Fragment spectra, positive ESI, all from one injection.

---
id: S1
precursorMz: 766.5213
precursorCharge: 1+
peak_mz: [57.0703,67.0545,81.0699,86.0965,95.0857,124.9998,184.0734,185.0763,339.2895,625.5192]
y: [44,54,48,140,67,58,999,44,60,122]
Low-mass fragments fit 95.0857 C7H11+, 86.0965 C5H12N+, 67.0545 C5H7+. Observed at 550 s.

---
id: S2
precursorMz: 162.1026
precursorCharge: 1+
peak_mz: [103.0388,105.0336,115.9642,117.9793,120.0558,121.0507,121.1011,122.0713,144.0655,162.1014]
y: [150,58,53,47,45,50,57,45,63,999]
Ion formula C9H12N3+; adduct and structure open. A better scan would help confirm this. Observed at 458 s.

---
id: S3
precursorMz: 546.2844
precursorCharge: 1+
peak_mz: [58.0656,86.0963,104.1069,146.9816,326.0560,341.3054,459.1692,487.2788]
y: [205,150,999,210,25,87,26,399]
Low-mass fragments fit 104.1069 C5H14NO+, 86.0963 C5H12N+, 58.0656 C3H8N+. Possible markers: 104.1069 (choline), 86.0963 (leucine or isoleucine immonium). Observed at 451 s.

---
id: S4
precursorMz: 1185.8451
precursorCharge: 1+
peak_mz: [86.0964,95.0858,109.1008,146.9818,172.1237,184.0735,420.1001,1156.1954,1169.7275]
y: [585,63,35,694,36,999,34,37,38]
Low-mass fragments fit 95.0858 C7H11+, 86.0964 C5H12N+. Observed at 533 s.
